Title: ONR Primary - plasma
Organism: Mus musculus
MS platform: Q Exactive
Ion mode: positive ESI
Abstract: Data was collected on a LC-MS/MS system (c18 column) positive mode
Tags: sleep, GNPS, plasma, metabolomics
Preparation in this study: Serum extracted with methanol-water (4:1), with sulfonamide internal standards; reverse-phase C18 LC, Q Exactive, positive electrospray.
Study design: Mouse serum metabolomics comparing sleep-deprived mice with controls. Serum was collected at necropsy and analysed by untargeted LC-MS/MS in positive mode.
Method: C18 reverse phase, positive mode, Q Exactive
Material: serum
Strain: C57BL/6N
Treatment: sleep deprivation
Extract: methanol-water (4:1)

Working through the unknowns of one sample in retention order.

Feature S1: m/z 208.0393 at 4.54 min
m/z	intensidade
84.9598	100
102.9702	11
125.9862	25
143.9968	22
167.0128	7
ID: Likely calcium adduct ion: CaC7H10N3O2+.

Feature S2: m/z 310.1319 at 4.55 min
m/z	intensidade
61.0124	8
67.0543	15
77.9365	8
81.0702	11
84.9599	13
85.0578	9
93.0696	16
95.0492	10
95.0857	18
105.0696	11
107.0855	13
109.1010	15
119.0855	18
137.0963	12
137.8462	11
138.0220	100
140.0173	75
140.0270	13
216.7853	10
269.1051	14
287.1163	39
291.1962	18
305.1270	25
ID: By mass alone: 137.0963 C9H13O+, 119.0855 C9H11+, 109.1010 C8H13+, 107.0855 C8H11+, 105.0696 C8H9+, 95.0857 C7H11+, 95.0492 C6H7O+, 93.0696 C7H9+, 81.0702 C6H9+, 67.0543 C5H7+. Formula: undetermined. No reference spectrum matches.

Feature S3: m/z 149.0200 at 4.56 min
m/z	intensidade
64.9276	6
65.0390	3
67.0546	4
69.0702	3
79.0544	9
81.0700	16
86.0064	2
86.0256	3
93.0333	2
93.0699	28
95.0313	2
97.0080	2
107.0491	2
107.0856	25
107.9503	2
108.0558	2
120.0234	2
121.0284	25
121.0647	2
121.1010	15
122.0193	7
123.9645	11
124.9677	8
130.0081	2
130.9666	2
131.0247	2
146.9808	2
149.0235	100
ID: By mass alone: 93.0333 C6H5O+, 65.0390 C5H5+. Formula: undetermined. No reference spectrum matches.

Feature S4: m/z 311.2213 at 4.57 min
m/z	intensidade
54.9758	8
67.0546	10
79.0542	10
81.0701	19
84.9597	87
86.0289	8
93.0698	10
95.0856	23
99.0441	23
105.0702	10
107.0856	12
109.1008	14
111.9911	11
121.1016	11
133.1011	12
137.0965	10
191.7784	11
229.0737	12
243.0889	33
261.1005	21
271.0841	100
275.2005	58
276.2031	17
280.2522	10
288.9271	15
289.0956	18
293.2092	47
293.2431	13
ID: Composition C18H31O4+; not identified further. This scan alone may not settle the call.

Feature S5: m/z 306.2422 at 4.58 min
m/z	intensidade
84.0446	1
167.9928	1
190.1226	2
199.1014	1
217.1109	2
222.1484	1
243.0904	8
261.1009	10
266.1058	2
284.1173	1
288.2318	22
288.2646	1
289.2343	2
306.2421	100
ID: Tentative composition C19H32NO2+.
Assigned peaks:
84.0446: C4H6NO+
190.1226: C12H16NO+
288.2318: C19H30NO+
306.2421: C19H32NO2+ precursor

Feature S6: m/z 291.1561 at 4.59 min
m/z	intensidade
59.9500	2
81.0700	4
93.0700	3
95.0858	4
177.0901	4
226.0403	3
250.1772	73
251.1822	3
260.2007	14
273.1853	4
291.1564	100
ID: Tentative composition C15H24NaO4+. This ion alone may not settle the call.

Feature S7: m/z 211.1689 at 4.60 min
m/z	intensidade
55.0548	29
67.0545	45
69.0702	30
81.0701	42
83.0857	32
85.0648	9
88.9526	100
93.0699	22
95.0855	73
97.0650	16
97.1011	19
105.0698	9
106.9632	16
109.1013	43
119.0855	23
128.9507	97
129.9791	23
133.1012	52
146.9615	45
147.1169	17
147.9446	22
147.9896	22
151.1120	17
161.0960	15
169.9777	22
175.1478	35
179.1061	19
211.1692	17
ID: Tentative composition C13H23O2+.
Assigned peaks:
55.0548: C4H7+
67.0545: C5H7+
69.0702: C5H9+
81.0701: C6H9+
83.0857: C6H11+
85.0648: C5H9O+
93.0699: C7H9+
95.0855: C7H11+
97.0650: C6H9O+
97.1011: C7H13+
105.0698: C8H9+
109.1013: C8H13+
133.1012: C10H13+
147.1169: C11H15+
151.1120: C10H15O+
175.1478: C13H19+
211.1692: C13H23O2+ precursor

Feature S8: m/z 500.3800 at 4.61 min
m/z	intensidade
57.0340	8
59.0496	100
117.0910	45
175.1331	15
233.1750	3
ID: Likely PPG (8), CC(O)COC(C)COC(C)COC(C)COC(C)COC(C)COC(C)COC(C)CO (C24H50O9, [M+NH4]+).
Ranked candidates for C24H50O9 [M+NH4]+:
PPG (8), CC(O)COC(C)COC(C)COC(C)COC(C)COC(C)COC(C)COC(C)CO 0.72
CC(O)COC(C)COC(C)COC(C)COCC(C)OCC(C)OCC(C)OCC(C)O 0.06
none of these 0.22
Assigned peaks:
57.0340: C3H5O+
59.0496: C3H7O+
117.0910: C6H13O2+
175.1331: C9H19O3+

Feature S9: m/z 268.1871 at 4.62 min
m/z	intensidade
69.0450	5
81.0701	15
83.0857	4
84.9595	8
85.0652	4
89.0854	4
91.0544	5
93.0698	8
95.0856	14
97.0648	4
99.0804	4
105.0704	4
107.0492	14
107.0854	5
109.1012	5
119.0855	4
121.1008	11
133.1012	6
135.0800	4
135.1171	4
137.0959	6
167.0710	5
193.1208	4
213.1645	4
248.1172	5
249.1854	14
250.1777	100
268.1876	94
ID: Precursor loses H2O to 250.1777. Candidate ion formulas, none certain: C13H27NNaO3+ 0.11. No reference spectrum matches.

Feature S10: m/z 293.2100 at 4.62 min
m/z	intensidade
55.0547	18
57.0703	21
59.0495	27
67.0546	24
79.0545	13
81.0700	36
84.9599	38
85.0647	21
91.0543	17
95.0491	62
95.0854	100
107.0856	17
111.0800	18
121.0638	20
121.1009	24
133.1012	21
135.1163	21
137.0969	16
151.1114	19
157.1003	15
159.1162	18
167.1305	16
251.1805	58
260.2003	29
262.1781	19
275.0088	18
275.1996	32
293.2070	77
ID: Tentative composition C18H29O3+.
Assigned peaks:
55.0547: C4H7+
57.0703: C4H9+
59.0495: C3H7O+
67.0546: C5H7+
79.0545: C6H7+
81.0700: C6H9+
85.0647: C5H9O+
91.0543: C7H7+
95.0491: C6H7O+
95.0854: C7H11+
107.0856: C8H11+
111.0800: C7H11O+
121.1009: C9H13+
133.1012: C10H13+
135.1163: C10H15+
137.0969: C9H13O+
151.1114: C10H15O+
157.1003: C12H13+
159.1162: C12H15+
275.1996: C18H27O2+

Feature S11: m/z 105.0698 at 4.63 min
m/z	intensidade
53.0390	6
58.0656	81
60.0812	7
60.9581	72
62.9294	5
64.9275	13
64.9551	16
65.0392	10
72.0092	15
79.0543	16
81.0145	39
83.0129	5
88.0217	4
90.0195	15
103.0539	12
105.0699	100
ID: Tentative composition C8H9+. Much of the strong signal is not assigned to this ion.

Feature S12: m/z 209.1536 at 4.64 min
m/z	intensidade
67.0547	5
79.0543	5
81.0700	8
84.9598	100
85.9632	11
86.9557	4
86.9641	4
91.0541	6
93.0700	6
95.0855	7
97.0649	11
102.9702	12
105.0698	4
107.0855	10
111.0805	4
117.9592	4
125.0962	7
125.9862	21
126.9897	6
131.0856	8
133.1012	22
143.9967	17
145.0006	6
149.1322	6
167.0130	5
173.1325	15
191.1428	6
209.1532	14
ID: C13H21O2+; most likely C13H20O2 as [M+H]+. No structure assigned. Much of the strong signal is not assigned to this ion.

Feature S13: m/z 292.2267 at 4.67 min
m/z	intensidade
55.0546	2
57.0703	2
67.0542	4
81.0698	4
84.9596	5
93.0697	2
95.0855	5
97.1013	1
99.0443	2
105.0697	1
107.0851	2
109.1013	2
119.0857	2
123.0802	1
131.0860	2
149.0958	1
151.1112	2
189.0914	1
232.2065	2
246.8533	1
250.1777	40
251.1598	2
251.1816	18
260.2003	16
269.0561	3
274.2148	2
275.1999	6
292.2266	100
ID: Tentative composition C18H30NO2+. This scan alone may not settle the call.

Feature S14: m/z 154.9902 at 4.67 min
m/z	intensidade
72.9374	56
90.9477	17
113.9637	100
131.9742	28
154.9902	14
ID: Reads as inorganic or metal-containing ion.

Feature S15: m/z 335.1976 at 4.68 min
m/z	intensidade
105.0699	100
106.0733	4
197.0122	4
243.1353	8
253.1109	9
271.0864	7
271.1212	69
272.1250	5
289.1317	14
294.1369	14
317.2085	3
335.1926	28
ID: C19H23N6+; most likely C19H22N6 as [M+H]+. No structure assigned. This scan alone may not settle the call.
Ranked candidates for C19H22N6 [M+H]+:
2-N,4-N-bis(2-phenylethyl)-1,3,5-triazine-2,4,6-triamine, Nc1nc(NCCc2ccccc2)nc(NCCc2ccccc2)n1 0.05
Cc1ccccc1CNc1nc(N)nc(NCc2ccccc2C)n1 (in silico) 0.04
Cc1ccc(CNc2nc(N)nc(NCc3ccc(C)cc3)n2)cc1 (in silico) 0.03
none of these 0.88
Assigned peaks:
105.0699: C8H9+
243.1353: C12H15N6+
289.1317: C17H15N5+•

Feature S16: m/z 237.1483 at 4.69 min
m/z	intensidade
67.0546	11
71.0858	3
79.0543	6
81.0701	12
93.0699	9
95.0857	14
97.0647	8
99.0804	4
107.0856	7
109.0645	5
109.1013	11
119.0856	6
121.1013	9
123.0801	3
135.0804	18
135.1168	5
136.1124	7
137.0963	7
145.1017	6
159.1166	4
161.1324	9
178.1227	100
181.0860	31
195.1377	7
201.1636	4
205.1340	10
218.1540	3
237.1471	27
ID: Composition C14H21O3+; not identified further.

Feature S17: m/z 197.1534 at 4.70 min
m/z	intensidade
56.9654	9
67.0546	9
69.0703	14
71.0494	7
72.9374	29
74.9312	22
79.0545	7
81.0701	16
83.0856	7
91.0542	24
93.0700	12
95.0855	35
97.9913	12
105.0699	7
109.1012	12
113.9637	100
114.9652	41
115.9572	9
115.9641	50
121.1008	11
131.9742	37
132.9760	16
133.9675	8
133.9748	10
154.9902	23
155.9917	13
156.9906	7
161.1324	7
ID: Tentative composition C12H21O2+. Much of the strong signal is not assigned to this ion.

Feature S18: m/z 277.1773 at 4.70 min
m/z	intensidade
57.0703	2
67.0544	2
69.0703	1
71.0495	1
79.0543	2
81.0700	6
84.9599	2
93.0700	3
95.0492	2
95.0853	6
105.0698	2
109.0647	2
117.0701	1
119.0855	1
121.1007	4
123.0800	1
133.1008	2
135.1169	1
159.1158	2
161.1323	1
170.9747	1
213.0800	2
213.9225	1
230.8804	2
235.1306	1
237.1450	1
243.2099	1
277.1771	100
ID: Tentative composition C15H26NaO3+.
Assigned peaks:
57.0703: C4H9+
67.0544: C5H7+
69.0703: C5H9+
71.0495: C4H7O+
79.0543: C6H7+
81.0700: C6H9+
93.0700: C7H9+
95.0492: C6H7O+
95.0853: C7H11+
105.0698: C8H9+
109.0647: C7H9O+
117.0701: C9H9+
119.0855: C9H11+
121.1007: C9H13+
123.0800: C8H11O+
133.1008: C10H13+
135.1169: C10H15+
161.1323: C12H17+
235.1306: C12H20NaO3+
277.1771: C15H26NaO3+ precursor

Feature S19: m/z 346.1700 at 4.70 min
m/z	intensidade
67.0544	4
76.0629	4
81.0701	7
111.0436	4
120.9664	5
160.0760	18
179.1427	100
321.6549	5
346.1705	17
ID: Candidate ion formulas, none certain: C12H28NO10+ 0.75. If right, neutral C12H24O10, [M+NH4]+. If C12H28NO10+: assigned ions: 160.0760 C10H10NO+, 111.0436 C6H7O2+, 81.0701 C6H9+, 67.0544 C5H7+. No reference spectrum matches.
